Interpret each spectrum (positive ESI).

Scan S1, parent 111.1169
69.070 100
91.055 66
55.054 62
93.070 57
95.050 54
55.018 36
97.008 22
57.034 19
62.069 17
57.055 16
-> The ion is C8H15+. Much of the strong signal is not assigned to this ion. Elutes at 3.4 min. Collision energy 35.

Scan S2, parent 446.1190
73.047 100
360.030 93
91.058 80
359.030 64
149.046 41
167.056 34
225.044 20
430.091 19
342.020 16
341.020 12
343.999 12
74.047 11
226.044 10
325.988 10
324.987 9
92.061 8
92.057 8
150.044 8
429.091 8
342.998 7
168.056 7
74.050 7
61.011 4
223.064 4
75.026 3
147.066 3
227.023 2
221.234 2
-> Reads as siloxane background ion. Elutes at 3.5 min. Collision energy 35.

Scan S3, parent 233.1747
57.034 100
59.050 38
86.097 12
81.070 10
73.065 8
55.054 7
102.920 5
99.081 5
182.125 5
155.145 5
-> Small ions: 99.081 C6H11O+, 86.097 C5H12N+, 73.065 C4H9O+, 59.050 C3H7O+, 57.034 C3H5O+, 55.054 C4H7+. Elutes at 3.5 min. Collision energy 35.

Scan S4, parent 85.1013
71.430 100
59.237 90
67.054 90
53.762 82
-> Ion formula probably C6H13+. This scan alone may not settle the call. Much of the strong signal is not assigned to this ion. The spectrum may be mixed. Elutes at 3.5 min. Collision energy 35.

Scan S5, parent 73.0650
55.055 100 C4H7+
73.065 42 precursor
51.295 8
51.694 8
54.681 8
-> The ion is C4H9O+. This scan alone may not settle the call. Elutes at 3.5 min. Collision energy 35.
Chance of each structure for C4H8O [M+H]+: 2-methylpropanal, CC(C)C=O: 13%; Butanone, CCC(C)=O: 7%; Butanal, CCCC=O: 3%; none of these: 77%

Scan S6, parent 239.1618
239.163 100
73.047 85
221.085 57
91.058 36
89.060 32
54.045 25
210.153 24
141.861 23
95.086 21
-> Reads as siloxane background ion. The spectrum may be mixed. Elutes at 3.5 min. Collision energy 35.

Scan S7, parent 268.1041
136.063 100 C5H6N5+
268.105 4 precursor
-> Ion C10H14N5O4+, likely [M+H]+ of C10H13N5O4; structure open. This scan alone may not settle the call. Elutes at 3.6 min. Collision energy 35.
Chance of each structure for C10H13N5O4 [M+H]+: Adenosine, Nc1ncnc2c1ncn2C1OC(CO)C(O)C1O: 31%; 2-(hydroxymethyl)-5-(2-imino-1H-purin-9-yl)oxolane-3,4-diol, N=c1nc2c(c[nH]1)ncn2C1OC(CO)C(O)C1O: 4%; none of these: 65%

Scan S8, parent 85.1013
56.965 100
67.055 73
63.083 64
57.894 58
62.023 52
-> Ion formula probably C6H13+. Much of the strong signal is not assigned to this ion. The spectrum may be mixed. Elutes at 3.6 min. Collision energy 35.

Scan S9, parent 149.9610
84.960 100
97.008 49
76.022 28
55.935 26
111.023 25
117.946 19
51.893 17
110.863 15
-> Reads as inorganic or metal-containing ion. This scan alone may not settle the call. Elutes at 3.6 min. Collision energy 35.

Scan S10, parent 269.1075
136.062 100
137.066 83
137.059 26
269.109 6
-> Ion C10H14N5O4+, likely [M+H]+ of C10H13N5O4; structure open. What was isolated is the M+1 isotope of that ion. Elutes at 3.6 min. Collision energy 35.

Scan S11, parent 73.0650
55.055 100 C4H7+
73.065 43 precursor
50.184 8
66.377 8
-> The ion is C4H9O+. This scan alone may not settle the call. Elutes at 3.6 min. Collision energy 35.
Chance of each structure for C4H8O [M+H]+: 2-methylpropanal, CC(C)C=O: 13%; Butanone, CCC(C)=O: 7%; Butanal, CCCC=O: 4%; none of these: 76%

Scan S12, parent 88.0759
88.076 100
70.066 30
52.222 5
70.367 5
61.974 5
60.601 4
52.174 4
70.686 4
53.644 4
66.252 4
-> The ion is C4H10NO+. This scan alone may not settle the call. Elutes at 3.6 min. Collision energy 35.

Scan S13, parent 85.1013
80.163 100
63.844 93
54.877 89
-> Ion formula probably C6H13+. This scan alone may not settle the call. Much of the strong signal is not assigned to this ion. The spectrum may be mixed. Elutes at 3.7 min. Collision energy 35.

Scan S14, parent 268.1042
136.062 100 C5H6N5+
268.105 4 precursor
-> Ion C10H14N5O4+, likely [M+H]+ of C10H13N5O4; structure open. This scan alone may not settle the call. Elutes at 3.7 min. Collision energy 35.
Chance of each structure for C10H13N5O4 [M+H]+: Adenosine, Nc1ncnc2c1ncn2C1OC(CO)C(O)C1O: 31%; 2-(hydroxymethyl)-5-(2-imino-1H-purin-9-yl)oxolane-3,4-diol, N=c1nc2c(c[nH]1)ncn2C1OC(CO)C(O)C1O: 4%; none of these: 65%

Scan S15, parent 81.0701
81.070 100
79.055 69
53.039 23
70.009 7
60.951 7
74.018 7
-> The ion is C6H9+. Elutes at 3.7 min. Collision energy 35.

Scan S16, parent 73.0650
55.055 100 C4H7+
73.065 59 precursor
60.161 10
-> The ion is C4H9O+. This scan alone may not settle the call. Elutes at 3.7 min. Collision energy 35.
Chance of each structure for C4H8O [M+H]+: 2-methylpropanal, CC(C)C=O: 13%; Butanone, CCC(C)=O: 7%; Butanal, CCCC=O: 3%; none of these: 77%

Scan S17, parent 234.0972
73.029 100 C3H5O2+
59.050 73 C3H7O+
188.092 29 C8H14NO4+
57.070 27 C4H9+
71.086 25 C5H11+
85.102 18 C6H13+
57.034 9 C3H5O+
234.099 9 precursor
116.071 4
-> Ion formula probably C9H16NO6+. The spectrum may be mixed. Elutes at 3.7 min. Collision energy 35.

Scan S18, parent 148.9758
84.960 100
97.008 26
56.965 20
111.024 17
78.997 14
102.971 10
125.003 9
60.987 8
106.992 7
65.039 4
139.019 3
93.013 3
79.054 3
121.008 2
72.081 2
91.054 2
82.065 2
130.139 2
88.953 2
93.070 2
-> Neutral losses: CH2O2 + H2O to 84.960. The spectrum may be mixed. Elutes at 3.7 min. Collision energy 35.

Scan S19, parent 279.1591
149.024 100 C8H5O3+
57.070 11 C4H9+
219.058 5
121.029 4
-> [M+H]+ of C16H22O4; probably Dibutyl phthalate, CCCCOC(=O)c1ccccc1C(=O)OCCCC or a near isomer. Likely class: Benzene and substituted derivatives. Elutes at 3.7 min. Collision energy 35.
Chance of each structure for C16H22O4 [M+H]+: Dibutyl phthalate, CCCCOC(=O)c1ccccc1C(=O)OCCCC: 82%; Diisobutyl phthalate, CC(C)COC(=O)c1ccccc1C(=O)OCC(C)C: 6%; none of these: 12%

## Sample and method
Organism or sample type: Vibrio cholerae
Acquired on: Thermo Fusion Orbitrap
Sample: strain: N16961 background; method: rp pos; material: bacterial cells; genotype: wild type; sample source: Bacterial origin
Data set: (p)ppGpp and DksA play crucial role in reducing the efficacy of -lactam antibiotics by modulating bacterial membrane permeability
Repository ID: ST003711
